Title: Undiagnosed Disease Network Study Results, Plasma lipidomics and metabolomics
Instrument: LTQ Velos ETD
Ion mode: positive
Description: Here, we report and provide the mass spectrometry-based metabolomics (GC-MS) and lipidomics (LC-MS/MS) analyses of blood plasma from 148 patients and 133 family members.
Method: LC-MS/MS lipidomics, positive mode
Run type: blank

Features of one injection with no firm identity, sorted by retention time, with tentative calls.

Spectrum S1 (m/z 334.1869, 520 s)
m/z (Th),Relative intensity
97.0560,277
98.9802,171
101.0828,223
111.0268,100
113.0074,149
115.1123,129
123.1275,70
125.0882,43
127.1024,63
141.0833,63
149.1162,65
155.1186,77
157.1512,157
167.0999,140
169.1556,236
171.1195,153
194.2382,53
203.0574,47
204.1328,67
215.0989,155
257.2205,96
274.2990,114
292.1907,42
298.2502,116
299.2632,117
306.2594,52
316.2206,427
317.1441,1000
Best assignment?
Low-mass fragments fit 155.1186 C8H15N2O+, 149.1162 C7H17O3+, 115.1123 C7H15O+. No formula scored well. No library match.

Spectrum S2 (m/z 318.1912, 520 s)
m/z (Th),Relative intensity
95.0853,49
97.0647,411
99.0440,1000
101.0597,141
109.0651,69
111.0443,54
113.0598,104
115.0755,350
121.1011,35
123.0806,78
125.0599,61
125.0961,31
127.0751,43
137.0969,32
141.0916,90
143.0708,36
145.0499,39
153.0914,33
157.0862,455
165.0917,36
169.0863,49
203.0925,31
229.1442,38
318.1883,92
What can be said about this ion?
No formula scored well. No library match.

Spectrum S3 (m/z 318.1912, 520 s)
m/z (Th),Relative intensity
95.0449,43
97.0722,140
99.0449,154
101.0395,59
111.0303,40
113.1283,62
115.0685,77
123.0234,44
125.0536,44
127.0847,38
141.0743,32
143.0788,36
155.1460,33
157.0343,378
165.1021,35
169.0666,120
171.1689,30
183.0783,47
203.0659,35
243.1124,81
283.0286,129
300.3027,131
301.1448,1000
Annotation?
Low-mass fragments fit 101.0395 C8H5+, 99.0449 C5H7O2+. No formula scored well. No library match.

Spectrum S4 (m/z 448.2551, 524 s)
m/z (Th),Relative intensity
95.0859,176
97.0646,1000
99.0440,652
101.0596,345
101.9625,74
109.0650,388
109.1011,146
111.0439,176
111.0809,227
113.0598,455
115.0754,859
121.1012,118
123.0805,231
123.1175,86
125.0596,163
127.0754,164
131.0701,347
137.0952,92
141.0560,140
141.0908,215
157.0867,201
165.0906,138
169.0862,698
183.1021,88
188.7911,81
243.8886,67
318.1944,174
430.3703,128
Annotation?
Low-mass fragments fit 157.0867 C8H13O3+, 109.1011 C8H13+, 95.0859 C7H11+. No formula scored well. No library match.

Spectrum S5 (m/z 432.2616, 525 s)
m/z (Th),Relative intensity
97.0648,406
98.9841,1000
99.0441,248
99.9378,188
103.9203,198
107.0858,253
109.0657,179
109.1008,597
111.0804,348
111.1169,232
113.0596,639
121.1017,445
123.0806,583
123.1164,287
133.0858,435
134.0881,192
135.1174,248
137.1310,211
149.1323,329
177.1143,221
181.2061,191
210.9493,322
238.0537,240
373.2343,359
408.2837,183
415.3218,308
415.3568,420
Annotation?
Low-mass fragments fit 149.1323 C11H17+, 121.1017 C9H13+, 109.1008 C8H13+. No formula scored well. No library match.

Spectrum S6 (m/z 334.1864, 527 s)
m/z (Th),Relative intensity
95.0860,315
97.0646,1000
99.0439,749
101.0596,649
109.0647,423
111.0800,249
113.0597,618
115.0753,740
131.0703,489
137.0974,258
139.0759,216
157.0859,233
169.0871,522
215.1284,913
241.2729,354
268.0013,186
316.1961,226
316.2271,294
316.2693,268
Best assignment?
Low-mass fragments fit 137.0974 C9H13O+, 95.0860 C7H11+. No formula scored well. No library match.

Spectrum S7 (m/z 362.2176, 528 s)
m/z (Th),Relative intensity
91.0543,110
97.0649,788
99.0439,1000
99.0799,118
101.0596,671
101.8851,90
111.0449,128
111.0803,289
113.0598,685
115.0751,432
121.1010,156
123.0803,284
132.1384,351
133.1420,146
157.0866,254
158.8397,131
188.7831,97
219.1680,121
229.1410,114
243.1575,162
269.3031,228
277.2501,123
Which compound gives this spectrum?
Low-mass fragments fit 157.0866 C8H13O3+, 132.1384 C7H18NO+, 121.1010 C9H13+. No formula scored well. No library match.

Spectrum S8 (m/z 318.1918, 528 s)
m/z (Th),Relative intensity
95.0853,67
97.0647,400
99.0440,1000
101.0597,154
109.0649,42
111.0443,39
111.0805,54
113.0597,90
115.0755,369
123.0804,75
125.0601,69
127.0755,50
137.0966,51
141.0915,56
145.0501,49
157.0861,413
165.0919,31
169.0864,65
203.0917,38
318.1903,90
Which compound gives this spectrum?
Low-mass fragments fit 137.0966 C9H13O+, 95.0853 C7H11+. No formula scored well. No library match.

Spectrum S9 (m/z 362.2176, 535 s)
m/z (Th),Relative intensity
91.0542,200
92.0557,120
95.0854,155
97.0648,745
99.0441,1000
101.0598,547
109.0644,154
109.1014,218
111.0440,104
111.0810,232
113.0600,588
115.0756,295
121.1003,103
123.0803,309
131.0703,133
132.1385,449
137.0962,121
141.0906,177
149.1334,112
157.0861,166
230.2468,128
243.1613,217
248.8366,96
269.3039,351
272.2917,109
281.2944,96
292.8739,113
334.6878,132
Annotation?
Low-mass fragments fit 132.1385 C7H18NO+, 111.0810 C7H11O+, 109.1014 C8H13+. No formula scored well. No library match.

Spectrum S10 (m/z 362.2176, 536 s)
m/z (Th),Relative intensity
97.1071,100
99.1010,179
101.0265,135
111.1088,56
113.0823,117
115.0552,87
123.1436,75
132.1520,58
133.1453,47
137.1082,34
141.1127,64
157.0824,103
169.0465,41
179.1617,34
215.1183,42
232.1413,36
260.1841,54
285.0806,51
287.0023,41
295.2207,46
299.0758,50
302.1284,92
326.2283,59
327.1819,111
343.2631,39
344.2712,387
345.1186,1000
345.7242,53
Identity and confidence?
Low-mass fragments fit 115.0552 C9H7+. No formula scored well. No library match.

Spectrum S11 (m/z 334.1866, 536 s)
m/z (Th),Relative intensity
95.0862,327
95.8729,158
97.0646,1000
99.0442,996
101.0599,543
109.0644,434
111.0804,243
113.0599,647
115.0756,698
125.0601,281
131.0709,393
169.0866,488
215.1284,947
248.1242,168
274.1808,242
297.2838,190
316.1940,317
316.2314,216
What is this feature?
Low-mass fragments fit 131.0709 C6H11O3+, 95.0862 C7H11+. No formula scored well. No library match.

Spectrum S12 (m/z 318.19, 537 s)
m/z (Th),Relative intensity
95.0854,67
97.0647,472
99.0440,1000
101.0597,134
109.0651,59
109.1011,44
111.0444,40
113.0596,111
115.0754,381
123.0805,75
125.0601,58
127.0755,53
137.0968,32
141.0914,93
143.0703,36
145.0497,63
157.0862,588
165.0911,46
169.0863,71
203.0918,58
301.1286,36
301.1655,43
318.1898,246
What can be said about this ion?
Low-mass fragments fit 95.0854 C7H11+. No formula scored well. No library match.

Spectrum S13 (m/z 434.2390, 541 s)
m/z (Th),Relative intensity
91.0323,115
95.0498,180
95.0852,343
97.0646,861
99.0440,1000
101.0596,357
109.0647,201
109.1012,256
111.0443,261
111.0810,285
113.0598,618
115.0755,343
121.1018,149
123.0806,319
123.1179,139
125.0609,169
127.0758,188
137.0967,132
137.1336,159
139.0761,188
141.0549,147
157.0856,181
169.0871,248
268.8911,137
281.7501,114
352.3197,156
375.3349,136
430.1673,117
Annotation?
Low-mass fragments fit 111.0810 C7H11O+, 109.1012 C8H13+, 95.0852 C7H11+. No formula scored well. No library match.

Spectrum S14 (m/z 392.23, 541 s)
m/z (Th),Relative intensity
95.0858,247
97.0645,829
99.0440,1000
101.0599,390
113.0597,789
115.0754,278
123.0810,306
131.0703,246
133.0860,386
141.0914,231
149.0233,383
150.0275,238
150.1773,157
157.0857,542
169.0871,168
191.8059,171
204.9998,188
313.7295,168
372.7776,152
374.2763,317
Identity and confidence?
Low-mass fragments fit 123.0810 C8H11O+, 95.0858 C7H11+. No formula scored well. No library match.

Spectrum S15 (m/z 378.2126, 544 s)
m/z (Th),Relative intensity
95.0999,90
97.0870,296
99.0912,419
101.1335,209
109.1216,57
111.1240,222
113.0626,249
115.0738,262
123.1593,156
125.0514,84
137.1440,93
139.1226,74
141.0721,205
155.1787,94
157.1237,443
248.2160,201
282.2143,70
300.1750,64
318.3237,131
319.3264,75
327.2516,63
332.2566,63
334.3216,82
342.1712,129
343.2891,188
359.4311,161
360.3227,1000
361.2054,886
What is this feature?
Low-mass fragments fit 155.1787 C11H23+, 101.1335 C7H17+, 99.0912 C5H11N2+. No formula scored well. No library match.

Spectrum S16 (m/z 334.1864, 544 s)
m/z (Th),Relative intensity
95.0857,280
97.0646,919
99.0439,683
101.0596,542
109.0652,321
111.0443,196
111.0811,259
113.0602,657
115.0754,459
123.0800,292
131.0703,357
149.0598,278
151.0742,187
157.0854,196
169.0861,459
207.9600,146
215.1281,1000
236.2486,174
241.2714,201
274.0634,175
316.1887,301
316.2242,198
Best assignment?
Low-mass fragments fit 111.0811 C7H11O+, 95.0857 C7H11+. No formula scored well. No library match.

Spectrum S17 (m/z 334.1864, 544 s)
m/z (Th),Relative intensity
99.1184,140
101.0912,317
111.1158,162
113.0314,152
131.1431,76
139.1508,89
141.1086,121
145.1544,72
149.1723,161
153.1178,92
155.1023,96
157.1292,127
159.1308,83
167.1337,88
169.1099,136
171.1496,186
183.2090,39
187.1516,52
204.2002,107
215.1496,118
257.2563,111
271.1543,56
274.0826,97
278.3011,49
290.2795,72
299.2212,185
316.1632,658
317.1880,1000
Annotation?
Low-mass fragments fit 131.1431 C8H19O+, 111.1158 C8H15+. No formula scored well. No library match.

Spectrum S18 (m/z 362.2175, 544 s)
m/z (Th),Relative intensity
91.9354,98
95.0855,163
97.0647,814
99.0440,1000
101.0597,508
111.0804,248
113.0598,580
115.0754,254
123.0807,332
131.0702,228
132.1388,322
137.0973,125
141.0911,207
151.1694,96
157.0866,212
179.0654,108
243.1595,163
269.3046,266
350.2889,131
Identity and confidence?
Low-mass fragments fit 157.0866 C8H13O3+, 132.1388 C7H18NO+, 95.0855 C7H11+. No formula scored well. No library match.

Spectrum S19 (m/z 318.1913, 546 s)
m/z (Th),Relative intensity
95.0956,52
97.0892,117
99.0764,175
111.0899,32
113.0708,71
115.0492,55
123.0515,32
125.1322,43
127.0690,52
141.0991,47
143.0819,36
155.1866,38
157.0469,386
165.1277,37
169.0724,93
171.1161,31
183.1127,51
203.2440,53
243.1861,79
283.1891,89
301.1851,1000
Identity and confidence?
Low-mass fragments fit 115.0492 C4H7N2O2+, 113.0708 C5H9N2O+. No formula scored well. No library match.
